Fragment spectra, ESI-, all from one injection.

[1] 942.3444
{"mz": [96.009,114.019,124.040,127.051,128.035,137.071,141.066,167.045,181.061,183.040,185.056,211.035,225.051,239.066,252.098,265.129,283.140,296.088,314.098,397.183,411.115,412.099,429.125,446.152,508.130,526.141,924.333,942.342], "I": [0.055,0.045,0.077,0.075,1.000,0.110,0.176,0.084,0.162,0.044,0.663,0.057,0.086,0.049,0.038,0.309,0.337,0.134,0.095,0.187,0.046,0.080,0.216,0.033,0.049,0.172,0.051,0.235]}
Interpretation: Formula: undetermined. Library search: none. RT = 5.7 min Energy setting: 35.

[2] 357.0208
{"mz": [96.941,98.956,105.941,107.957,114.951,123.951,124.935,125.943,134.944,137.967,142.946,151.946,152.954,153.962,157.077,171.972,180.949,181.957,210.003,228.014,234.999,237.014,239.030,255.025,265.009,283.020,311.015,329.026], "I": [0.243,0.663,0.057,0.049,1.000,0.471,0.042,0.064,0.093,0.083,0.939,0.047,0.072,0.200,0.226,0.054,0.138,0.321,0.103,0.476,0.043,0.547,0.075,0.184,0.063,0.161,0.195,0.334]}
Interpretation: Reads as inorganic or metal-containing ion. (p = 0.80). RT = 5.8 min Energy setting: 35.

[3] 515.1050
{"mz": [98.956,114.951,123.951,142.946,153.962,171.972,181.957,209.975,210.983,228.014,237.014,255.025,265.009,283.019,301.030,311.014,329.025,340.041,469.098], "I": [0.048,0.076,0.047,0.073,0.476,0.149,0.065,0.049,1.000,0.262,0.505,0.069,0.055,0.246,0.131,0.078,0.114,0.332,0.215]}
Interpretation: Tentative formulas, best first: C22H19N4O11- 0.09. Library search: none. RT = 5.8 min Energy setting: 35.

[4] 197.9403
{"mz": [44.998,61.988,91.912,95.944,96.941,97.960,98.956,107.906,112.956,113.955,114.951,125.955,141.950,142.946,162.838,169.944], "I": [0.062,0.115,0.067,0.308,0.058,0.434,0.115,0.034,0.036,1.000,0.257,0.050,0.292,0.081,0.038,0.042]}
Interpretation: Reads as inorganic or metal-containing ion. (p = 0.80). RT = 5.8 min Energy setting: 35.

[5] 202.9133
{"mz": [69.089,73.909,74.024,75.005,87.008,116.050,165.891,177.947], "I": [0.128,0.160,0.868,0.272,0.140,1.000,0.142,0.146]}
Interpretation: Formula: undetermined. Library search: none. The spectrum may be mixed. RT = 5.8 min Energy setting: 35.

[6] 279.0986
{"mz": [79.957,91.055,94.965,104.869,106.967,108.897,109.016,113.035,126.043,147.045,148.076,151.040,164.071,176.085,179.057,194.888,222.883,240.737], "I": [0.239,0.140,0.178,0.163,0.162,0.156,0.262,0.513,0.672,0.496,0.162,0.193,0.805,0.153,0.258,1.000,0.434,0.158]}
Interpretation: The ion is C13H15N2O5-. Class: Carboxylic acids and derivatives. (p = 1.00). RT = 5.9 min Energy setting: 35.
Fragment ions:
91.055 C7H7-
109.016 C5H3NO2-•
113.035 C4H5N2O2-
126.043 C5H6N2O2-•
147.045 C9H7O2-
148.076 C9H10NO-
151.040 C8H7O3-
164.071 C9H10NO2-
179.057 C9H9NO3-•

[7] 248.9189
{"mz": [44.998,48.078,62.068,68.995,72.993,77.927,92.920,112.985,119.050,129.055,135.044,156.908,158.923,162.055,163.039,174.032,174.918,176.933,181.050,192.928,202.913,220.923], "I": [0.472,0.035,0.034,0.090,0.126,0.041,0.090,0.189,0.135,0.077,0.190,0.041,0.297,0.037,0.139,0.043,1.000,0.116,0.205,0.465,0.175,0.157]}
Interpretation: Reads as inorganic or metal-containing ion. (p = 0.80). RT = 5.9 min Energy setting: 35.

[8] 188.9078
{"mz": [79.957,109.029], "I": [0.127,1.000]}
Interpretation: Reads as inorganic or metal-containing ion. This scan alone may not settle the call. (p = 0.78) The spectrum may be mixed. RT = 5.9 min Energy setting: 35.

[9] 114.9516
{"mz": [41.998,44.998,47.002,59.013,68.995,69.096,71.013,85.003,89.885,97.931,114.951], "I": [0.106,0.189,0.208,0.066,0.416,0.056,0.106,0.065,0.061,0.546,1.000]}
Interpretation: Formula: undetermined. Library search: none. RT = 5.9 min Energy setting: 35.

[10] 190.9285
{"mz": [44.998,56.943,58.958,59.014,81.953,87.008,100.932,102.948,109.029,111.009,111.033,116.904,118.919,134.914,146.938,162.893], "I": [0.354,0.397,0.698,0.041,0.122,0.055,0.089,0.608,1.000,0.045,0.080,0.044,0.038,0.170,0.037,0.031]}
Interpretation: Reads as inorganic or metal-containing ion. (p = 0.80) The spectrum may be mixed. RT = 5.9 min Energy setting: 35.

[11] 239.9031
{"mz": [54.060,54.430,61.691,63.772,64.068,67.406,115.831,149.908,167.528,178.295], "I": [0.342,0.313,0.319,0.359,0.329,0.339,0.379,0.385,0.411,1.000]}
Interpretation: Reads as inorganic or metal-containing ion. This scan alone may not settle the call. (p = 0.78). RT = 5.9 min Energy setting: 35.

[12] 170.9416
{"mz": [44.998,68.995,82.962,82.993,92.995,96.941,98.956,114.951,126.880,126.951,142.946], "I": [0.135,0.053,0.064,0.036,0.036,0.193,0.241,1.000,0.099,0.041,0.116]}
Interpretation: Reads as inorganic or metal-containing ion. (p = 0.80). RT = 5.9 min Energy setting: 35.

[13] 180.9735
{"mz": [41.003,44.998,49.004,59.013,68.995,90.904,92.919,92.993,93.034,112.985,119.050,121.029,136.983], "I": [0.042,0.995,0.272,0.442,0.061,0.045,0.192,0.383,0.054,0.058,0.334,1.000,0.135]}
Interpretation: Formula: undetermined. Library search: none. The spectrum may be mixed. RT = 6.0 min Energy setting: 35.

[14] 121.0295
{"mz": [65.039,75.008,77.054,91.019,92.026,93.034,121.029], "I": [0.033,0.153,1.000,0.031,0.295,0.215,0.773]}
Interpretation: The ion is C7H5O2-. RT = 6.0 min Energy setting: 35.

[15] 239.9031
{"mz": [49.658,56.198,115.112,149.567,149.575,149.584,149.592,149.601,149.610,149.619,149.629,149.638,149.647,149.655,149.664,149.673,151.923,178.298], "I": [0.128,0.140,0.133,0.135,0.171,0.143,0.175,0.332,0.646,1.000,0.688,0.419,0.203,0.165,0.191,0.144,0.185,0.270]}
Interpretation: Reads as inorganic or metal-containing ion. This scan alone may not settle the call. (p = 0.78). RT = 6.0 min Energy setting: 35.

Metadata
Species: Homo sapiens
Acquired on: Thermo Orbitrap Fusion Lumos Tribrid
Study design: Bone marrow serum from leukemia patients 28 days after CD19 CAR T cell therapy was profiled by untargeted metabolomics. The design compares long-term with short-term responders to find immunometabolic determinants of lasting response.
Preparation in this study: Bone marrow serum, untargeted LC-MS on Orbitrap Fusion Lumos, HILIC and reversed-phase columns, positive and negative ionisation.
Sample: time: day 28 after CAR T infusion; clinical group: leukemia, long-term responder to CD19 CAR T therapy; material: bone marrow serum; method: reversed-phase negative; treatment: CD19 CAR T cell therapy
Title: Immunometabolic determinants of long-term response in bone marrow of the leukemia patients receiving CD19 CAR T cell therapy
